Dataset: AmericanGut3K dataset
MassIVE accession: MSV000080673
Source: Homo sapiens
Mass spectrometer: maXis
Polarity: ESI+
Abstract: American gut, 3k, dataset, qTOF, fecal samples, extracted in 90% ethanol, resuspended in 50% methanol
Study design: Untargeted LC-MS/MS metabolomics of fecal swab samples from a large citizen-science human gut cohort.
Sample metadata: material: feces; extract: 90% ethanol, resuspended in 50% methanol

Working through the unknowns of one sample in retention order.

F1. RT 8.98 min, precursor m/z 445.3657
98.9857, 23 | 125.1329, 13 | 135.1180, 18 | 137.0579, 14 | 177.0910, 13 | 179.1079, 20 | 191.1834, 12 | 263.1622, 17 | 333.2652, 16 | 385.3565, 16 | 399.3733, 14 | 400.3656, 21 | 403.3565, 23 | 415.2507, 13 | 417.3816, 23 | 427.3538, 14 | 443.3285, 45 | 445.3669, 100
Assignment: Neutral losses: H2O to 427.3538. By mass alone: 125.1329 C9H17+.

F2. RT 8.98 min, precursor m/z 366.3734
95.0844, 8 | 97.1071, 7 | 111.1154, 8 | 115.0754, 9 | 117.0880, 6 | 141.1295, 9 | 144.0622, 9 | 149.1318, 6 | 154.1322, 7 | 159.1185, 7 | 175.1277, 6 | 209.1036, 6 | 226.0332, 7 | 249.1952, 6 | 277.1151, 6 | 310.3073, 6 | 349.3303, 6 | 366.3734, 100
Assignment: Ion formula C24H48NO+; adduct and structure open. A better scan would help confirm this.

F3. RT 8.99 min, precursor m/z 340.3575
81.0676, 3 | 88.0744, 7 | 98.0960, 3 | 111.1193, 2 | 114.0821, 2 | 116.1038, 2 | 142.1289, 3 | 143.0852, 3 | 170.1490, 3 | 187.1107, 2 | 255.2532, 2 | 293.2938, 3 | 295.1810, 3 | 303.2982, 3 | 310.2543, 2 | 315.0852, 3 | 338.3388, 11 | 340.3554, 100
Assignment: Ion formula probably C22H46NO+. A better scan would help confirm this.

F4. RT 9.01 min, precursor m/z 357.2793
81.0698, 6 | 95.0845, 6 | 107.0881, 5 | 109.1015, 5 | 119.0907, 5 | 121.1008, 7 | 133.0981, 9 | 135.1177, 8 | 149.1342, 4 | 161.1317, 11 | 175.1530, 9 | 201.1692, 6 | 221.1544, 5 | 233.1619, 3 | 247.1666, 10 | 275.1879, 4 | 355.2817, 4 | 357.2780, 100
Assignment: Ion formula C24H37O2+; adduct and structure open.

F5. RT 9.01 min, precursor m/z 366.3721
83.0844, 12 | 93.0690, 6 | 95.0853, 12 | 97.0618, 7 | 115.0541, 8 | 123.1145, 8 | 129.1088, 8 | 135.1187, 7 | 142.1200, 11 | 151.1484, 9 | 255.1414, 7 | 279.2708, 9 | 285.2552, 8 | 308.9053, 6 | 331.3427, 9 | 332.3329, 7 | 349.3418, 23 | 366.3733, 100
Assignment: Ion formula C24H48NO+; adduct and structure open. A better scan would help confirm this.

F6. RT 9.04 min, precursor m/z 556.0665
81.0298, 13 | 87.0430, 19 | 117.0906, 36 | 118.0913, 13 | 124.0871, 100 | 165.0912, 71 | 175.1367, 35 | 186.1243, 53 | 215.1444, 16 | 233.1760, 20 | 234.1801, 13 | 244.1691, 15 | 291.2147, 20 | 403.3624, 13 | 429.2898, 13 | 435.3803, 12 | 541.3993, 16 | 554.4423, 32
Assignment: By mass alone: 165.0912 C10H13O2+, 124.0871 C6H10N3+, 117.0906 C6H13O2+.

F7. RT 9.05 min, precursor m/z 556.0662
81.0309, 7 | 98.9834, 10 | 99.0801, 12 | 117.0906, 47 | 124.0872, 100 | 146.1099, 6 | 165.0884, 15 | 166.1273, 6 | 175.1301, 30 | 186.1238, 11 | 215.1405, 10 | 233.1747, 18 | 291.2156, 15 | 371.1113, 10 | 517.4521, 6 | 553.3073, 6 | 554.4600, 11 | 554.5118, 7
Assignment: By mass alone: 124.0872 C6H10N3+, 117.0906 C6H13O2+, 99.0801 C6H11O+.

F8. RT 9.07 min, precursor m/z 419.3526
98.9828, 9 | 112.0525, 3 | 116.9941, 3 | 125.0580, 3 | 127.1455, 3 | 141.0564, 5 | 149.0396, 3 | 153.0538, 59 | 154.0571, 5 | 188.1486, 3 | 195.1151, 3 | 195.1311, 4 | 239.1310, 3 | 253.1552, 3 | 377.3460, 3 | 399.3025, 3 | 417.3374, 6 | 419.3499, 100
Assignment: Ion formula probably C27H47O3+. A better scan would help confirm this.
Annotated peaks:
- m/z 153.0538 C8H9O3+
- m/z 419.3499 C27H47O3+ (precursor)

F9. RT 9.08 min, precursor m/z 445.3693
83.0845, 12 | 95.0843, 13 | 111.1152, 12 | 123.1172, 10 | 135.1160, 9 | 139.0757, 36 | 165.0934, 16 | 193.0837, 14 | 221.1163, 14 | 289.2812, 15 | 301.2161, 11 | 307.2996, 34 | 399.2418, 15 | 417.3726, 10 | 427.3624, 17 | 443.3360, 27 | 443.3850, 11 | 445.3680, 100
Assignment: By mass alone: 139.0757 C8H11O2+, 123.1172 C9H15+.

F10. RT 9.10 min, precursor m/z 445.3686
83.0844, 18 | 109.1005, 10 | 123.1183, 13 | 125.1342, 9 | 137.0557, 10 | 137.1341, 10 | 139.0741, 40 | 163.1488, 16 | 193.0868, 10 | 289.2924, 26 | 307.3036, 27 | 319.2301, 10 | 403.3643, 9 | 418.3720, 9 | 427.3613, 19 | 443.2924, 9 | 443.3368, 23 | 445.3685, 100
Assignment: Ion formula probably C29H49O3+. A better scan would help confirm this.

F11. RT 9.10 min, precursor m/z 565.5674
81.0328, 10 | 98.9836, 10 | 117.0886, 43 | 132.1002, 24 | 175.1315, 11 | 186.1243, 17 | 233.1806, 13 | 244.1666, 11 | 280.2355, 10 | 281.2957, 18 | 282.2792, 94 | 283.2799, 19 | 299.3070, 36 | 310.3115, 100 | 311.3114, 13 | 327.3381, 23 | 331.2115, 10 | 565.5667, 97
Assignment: Likely formula C36H72N2O2 ([M+H]+, ion C36H73N2O2+).

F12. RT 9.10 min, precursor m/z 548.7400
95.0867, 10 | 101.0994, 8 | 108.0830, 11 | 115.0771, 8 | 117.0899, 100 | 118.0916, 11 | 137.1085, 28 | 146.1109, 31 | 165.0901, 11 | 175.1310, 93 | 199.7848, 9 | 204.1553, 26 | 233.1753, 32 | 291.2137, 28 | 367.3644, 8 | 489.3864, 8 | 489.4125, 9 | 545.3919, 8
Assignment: No annotation.

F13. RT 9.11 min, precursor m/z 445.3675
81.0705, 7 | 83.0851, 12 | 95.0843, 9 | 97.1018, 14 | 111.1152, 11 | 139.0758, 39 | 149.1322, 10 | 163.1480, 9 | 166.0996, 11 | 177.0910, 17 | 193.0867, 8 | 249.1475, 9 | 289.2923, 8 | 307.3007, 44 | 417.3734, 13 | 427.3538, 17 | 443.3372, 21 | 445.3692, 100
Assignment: Ion formula C29H49O3+; adduct and structure open.
Annotated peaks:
- m/z 81.0705 C6H9+
- m/z 83.0851 C6H11+
- m/z 97.1018 C7H13+
- m/z 139.0758 C8H11O2+
- m/z 149.1322 C11H17+
- m/z 163.1480 C12H19+
- m/z 166.0996 C10H14O2+•
- m/z 177.0910 C11H13O2+
- m/z 193.0867 C11H13O3+
- m/z 249.1475 C15H21O3+ loss of C14H28
- m/z 417.3734 C28H49O2+ loss of CO
- m/z 445.3692 C29H49O3+ (precursor)

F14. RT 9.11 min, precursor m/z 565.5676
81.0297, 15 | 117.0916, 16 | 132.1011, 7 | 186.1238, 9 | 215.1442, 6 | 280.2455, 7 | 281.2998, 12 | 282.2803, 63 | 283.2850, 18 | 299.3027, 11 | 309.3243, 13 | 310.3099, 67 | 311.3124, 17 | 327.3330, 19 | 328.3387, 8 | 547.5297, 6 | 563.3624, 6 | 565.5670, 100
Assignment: Ion formula C36H73N2O2+; adduct and structure open. A better scan would help confirm this.

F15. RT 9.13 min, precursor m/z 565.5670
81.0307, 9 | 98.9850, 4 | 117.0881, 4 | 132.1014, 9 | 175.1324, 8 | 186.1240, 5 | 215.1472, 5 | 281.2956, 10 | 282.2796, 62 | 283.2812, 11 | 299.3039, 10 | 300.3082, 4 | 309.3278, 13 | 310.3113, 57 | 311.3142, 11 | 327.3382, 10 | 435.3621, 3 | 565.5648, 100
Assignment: [M+H]+ of C36H72N2O2; a weak lead is N-[2-(hexadecanoylamino)ethyl]octadecanamide, CCCCCCCCCCCCCCCCCC(=O)NCCNC(=O)CCCCCCCCCCCCCCC or something close to it. A better scan would help confirm this.
Chance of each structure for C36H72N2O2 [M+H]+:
- 0.69 N-[2-(hexadecanoylamino)ethyl]octadecanamide, CCCCCCCCCCCCCCCCCC(=O)NCCNC(=O)CCCCCCCCCCCCCCC
- 0.31 other
Annotated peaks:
- m/z 132.1014 C6H14NO2+
- m/z 281.2956 C18H37N2+
- m/z 282.2796 C18H36NO+
- m/z 310.3113 C20H40NO+
- m/z 565.5648 C36H73N2O2+ (precursor)

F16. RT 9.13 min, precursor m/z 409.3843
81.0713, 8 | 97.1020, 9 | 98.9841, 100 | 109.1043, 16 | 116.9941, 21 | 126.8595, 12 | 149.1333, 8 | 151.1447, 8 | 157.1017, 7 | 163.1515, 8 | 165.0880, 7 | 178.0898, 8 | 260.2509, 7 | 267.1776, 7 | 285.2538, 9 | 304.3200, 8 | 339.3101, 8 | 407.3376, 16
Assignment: Ion formula probably C30H49+. A better scan would help confirm this. Some main peaks are unassigned, so the spectrum may be mixed.

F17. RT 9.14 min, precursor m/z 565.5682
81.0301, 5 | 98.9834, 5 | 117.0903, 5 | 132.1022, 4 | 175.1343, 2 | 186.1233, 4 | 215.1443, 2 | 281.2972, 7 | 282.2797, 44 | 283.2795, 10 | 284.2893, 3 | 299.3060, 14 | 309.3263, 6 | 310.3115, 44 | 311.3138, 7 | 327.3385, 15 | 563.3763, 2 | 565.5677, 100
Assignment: Ion formula C36H73N2O2+; adduct and structure open. A better scan would help confirm this.

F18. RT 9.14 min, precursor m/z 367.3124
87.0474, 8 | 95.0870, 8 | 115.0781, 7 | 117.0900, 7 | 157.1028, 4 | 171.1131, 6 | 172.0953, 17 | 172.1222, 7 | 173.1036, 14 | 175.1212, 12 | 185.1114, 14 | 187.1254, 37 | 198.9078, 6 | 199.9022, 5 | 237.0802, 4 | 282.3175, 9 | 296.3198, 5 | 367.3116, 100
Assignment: Unassigned.

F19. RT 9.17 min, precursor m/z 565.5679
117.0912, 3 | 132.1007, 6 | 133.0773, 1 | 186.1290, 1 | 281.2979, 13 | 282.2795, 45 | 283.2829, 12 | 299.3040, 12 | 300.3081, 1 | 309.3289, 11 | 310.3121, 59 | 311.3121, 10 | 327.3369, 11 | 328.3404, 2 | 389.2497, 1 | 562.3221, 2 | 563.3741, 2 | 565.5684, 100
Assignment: Ion formula C36H73N2O2+; adduct and structure open. A better scan would help confirm this.

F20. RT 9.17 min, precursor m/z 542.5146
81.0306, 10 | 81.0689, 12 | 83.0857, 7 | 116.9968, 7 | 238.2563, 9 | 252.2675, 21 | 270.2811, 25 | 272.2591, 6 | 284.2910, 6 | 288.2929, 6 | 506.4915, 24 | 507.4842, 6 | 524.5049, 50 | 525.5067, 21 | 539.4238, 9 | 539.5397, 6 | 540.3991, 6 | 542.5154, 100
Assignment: Likely the lipid Cer 33:0;O3 (C33H67NO4, [M+H]+).
Annotated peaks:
- m/z 81.0689 C6H9+
- m/z 83.0857 C6H11+
- m/z 252.2675 C17H34N+
- m/z 272.2591 C16H34NO2+
- m/z 506.4915 C33H64NO2+ loss of 2 H2O
- m/z 524.5049 C33H66NO3+ loss of H2O
- m/z 542.5154 C33H68NO4+ (precursor)

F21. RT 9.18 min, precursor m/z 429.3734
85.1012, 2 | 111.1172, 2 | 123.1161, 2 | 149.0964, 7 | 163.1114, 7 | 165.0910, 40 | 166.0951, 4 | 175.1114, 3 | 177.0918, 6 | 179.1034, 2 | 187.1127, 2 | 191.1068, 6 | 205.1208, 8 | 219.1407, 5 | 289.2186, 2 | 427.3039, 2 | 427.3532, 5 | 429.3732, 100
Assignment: Likely formula C29H48O2 ([M+H]+, ion C29H49O2+). Likely class: Prenol lipids.
Chance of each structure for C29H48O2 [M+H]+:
- 0.30 C=C(C)CCCC(C)CCCC(C)CCCC1(C)CCc2c(C)c(O)c(C)c(C)c2O1
- 0.03 C=C(C)C(CCC(C)CCCC(C)C)CCC1(C)CCc2c(C)c(O)c(C)c(C)c2O1
- 0.67 other
Annotated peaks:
- m/z 85.1012 C6H13+
- m/z 111.1172 C8H15+
- m/z 123.1161 C9H15+
- m/z 149.0964 C10H13O+
- m/z 163.1114 C11H15O+
- m/z 165.0910 C10H13O2+
- m/z 175.1114 C12H15O+
- m/z 177.0918 C11H13O2+
- m/z 191.1068 C12H15O2+
- m/z 429.3732 C29H49O2+ (precursor)

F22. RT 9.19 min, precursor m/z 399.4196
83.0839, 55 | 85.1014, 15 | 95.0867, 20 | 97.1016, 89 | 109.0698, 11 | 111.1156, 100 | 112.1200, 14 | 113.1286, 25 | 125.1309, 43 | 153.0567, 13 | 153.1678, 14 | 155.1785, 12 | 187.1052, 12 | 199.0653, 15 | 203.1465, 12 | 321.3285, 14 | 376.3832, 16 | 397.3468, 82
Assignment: Ion formula probably C26H55O2+. A better scan would help confirm this.

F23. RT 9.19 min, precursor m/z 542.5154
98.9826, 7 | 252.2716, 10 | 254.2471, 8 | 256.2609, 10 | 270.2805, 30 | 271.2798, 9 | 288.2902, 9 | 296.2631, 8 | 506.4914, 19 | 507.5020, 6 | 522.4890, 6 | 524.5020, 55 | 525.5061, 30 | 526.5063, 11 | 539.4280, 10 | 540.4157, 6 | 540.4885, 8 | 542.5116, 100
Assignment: A weak lead: Cer 33:0;O3, C33H67NO4, [M+H]+.

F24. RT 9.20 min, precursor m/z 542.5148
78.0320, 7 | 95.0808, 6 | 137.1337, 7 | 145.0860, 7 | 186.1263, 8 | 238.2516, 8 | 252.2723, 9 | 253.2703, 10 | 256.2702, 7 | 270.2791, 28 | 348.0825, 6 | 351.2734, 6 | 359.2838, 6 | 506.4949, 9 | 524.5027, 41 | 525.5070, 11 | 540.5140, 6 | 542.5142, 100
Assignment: Likely formula C33H67NO4 ([M+H]+, ion C33H68NO4+).

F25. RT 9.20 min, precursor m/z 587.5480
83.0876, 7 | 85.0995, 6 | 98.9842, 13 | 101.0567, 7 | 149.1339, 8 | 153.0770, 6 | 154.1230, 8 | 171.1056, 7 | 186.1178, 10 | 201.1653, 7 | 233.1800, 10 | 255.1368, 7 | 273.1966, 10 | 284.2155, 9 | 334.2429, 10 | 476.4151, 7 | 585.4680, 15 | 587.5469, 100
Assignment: Ion formula probably C36H72N2NaO2+. Another ion of the same compound would help confirm this.
